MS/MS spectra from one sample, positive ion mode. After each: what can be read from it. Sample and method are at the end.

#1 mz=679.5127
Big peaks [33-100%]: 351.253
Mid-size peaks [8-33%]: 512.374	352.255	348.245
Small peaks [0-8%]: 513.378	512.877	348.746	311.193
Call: A weak lead: MG 16:1, C19H36O4, [2M+Na]+. This ion alone may not settle the call. (p = 0.60). Elutes at 529 s.

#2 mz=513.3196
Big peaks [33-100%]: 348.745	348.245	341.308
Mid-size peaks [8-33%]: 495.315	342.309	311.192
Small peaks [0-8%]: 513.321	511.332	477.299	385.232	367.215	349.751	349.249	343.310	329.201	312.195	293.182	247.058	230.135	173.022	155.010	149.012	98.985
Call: Probably LPG 18:0, C24H49O9P, as [M+H]+. (p = 0.71). Elutes at 530 s.
Annotated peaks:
155.010 = C3H8O5P+
341.308 = C21H41O3+
477.299 = C24H46O7P+
495.315 = C24H48O8P+
513.321 = C24H50O9P+ precursor

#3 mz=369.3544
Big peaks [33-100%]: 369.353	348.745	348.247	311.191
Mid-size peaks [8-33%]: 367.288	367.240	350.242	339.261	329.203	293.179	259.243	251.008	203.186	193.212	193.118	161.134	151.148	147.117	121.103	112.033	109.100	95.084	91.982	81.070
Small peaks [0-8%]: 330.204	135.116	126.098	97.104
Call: Ion formula probably C27H45+. This scan alone may not settle the call. Much of the strong signal is not assigned to this ion. Elutes at 532 s.

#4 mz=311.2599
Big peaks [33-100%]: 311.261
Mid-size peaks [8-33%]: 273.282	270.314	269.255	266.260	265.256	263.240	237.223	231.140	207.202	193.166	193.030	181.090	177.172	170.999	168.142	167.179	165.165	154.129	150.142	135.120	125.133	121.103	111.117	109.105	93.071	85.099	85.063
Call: Ion formula probably C19H35O3+. This scan alone may not settle the call. Elutes at 532 s.

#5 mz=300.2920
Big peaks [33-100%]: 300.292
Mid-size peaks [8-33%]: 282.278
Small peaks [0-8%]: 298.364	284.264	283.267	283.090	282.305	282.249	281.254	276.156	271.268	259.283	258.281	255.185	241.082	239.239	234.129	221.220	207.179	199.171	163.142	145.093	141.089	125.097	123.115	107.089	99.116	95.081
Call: Ion formula probably C18H38NO2+. Elutes at 533 s.

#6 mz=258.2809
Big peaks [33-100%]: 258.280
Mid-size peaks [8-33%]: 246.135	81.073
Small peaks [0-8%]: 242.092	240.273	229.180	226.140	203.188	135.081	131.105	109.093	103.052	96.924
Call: Ion formula probably C16H36NO+. This scan alone may not settle the call. Elutes at 537 s.

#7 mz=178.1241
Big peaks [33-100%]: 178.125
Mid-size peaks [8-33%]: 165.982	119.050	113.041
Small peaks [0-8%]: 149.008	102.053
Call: The ion is C11H16NO+. This scan alone may not settle the call. Elutes at 538 s.

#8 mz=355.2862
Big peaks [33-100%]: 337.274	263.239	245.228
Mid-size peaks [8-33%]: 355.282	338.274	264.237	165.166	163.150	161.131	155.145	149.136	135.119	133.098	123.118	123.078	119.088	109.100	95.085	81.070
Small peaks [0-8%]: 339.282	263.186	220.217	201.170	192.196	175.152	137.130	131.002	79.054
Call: Probably MG 18:2, C21H38O4, as [M+H]+. (p = 0.88). Elutes at 540 s.
Annotated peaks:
79.054 = C6H7+
81.070 = C6H9+
95.085 = C7H11+
109.100 = C8H13+
119.088 = C9H11+
123.118 = C9H15+
135.119 = C10H15+
155.145 = C10H19O+
163.150 = C12H19+
165.166 = C12H21+
245.228 = C18H29+
263.239 = C18H31O+
337.274 = C21H37O3+
355.282 = C21H39O4+ precursor

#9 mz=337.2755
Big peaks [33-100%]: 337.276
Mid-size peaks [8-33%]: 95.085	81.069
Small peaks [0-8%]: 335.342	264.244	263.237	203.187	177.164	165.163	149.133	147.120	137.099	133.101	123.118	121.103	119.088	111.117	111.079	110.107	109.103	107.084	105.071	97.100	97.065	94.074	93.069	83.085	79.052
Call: A weak lead: MG 18:2, C21H38O4, [M+H-H2O]+. (p = 0.57). Elutes at 541 s.
Annotated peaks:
81.069 = C6H9+
83.085 = C6H11+
93.069 = C7H9+
95.085 = C7H11+
97.065 = C6H9O+
97.100 = C7H13+
105.071 = C8H9+
107.084 = C8H11+
109.103 = C8H13+
111.117 = C8H15+
119.088 = C9H11+
121.103 = C9H13+
123.118 = C9H15+
133.101 = C10H13+
137.099 = C9H13O+
149.133 = C11H17+
165.163 = C12H21+
177.164 = C13H21+
263.237 = C18H31O+
337.276 = C21H37O3+ precursor

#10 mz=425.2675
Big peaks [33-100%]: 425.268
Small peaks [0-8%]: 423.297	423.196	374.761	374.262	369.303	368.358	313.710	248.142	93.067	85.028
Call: A weak lead: LPA 17:0, C20H41O7P, [M+H]+. This scan alone may not settle the call. (p = 0.54). Elutes at 542 s.
Annotated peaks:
85.028 = C4H5O2+
425.268 = C20H42O7P+ precursor

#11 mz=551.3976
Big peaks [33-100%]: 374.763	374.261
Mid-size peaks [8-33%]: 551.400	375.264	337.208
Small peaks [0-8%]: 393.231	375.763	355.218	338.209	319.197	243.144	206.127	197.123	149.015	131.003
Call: Ion formula probably C31H56N2O4P+. This ion alone may not settle the call. (p = 0.56). Elutes at 548 s.

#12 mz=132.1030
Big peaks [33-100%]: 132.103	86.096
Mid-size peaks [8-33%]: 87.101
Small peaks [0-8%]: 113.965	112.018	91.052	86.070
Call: Likely formula C6H13NO2 ([M+H]+, ion C6H14NO2+). Likely class: Carboxylic acids and derivatives. This scan alone may not settle the call. (p = 0.86). Elutes at 552 s.
Possible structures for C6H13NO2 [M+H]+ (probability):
Leucine, CC(C)CC(N)C(=O)O, p=0.41
Isoleucine, CCC(C)C(N)C(=O)O, p=0.07
not listed, p=0.52
Annotated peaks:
86.096 = C5H12N+
132.103 = C6H14NO2+ precursor

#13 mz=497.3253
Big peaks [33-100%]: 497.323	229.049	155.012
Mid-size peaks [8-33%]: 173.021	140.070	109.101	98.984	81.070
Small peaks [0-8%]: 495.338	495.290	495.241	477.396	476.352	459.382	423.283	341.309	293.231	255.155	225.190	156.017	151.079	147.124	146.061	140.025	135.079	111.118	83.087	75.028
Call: Probably LPG O-18:1, C24H49O8P, as [M+H]+. (p = 0.84). Elutes at 554 s.
Annotated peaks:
81.070 = C6H9+
98.984 = H4O4P+
109.101 = C8H13+
111.118 = C8H15+
173.021 = C3H10O6P+
497.323 = C24H50O8P+ precursor

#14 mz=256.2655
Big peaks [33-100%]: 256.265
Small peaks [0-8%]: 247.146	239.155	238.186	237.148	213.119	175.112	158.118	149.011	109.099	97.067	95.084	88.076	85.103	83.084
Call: The ion is C16H34NO+. This scan alone may not settle the call. Elutes at 562 s.

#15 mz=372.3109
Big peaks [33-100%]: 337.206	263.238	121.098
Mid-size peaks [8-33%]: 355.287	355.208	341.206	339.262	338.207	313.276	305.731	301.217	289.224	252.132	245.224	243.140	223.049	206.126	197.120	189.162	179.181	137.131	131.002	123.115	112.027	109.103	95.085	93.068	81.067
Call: Ion formula probably C21H42NO4+. Much of the strong signal is not assigned to this ion. Elutes at 563 s.

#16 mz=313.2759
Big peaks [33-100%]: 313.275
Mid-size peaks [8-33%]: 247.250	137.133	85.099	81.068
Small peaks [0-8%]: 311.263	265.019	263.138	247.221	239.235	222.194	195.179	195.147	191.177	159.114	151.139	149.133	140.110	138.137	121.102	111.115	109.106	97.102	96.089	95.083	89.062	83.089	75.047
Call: Ion formula probably C19H37O3+. Elutes at 567 s.

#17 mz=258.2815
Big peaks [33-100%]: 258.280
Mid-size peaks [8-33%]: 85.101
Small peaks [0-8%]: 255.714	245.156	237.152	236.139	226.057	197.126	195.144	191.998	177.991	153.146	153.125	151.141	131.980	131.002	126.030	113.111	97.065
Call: Ion formula probably C16H36NO+. This scan alone may not settle the call. Elutes at 569 s.

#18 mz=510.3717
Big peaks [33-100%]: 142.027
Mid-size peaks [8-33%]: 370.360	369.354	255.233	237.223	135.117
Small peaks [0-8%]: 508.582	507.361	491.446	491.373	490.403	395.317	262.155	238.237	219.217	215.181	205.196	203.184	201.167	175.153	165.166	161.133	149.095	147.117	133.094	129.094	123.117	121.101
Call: Likely CC(C)CCCC(C)C1CCC2C3CC=C4CC(OP(=O)(O)OCCN)CCC4(C)C3CCC12C or a close isomer (C29H52NO4P, [M+H]+). Likely class: Steroids and steroid derivatives. (p = 0.72). Elutes at 573 s.
Possible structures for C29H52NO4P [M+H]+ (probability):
CC(C)CCCC(C)C1CCC2C3CC=C4CC(OP(=O)(O)OCCN)CCC4(C)C3CCC12C, p=0.33
not listed, p=0.67
Annotated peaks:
123.117 = C9H15+
135.117 = C10H15+
142.027 = C2H9NO4P+
147.117 = C11H15+
161.133 = C12H17+
237.223 = C16H29O+
369.354 = C27H45+

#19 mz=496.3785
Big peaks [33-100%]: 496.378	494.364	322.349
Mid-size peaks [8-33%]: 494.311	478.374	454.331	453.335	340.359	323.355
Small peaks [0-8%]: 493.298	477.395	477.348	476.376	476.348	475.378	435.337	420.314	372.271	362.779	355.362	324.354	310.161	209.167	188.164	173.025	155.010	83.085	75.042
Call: The ion is C25H55NO6P+. Elutes at 574 s.

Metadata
Sample origin: Mus musculus
MS platform: maXis
Study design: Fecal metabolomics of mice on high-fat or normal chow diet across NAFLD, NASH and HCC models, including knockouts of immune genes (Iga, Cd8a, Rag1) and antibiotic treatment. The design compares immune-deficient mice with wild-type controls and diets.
Strain: C57Bl/6
Method: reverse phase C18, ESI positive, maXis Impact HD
Genotype: Cd8a knockout
Health: obese, CD8KO
Material: feces
Treatment: high-fat diet
Extract: ethanol-water (9:1)
Time: 11 months
Antibiotics: none
Study: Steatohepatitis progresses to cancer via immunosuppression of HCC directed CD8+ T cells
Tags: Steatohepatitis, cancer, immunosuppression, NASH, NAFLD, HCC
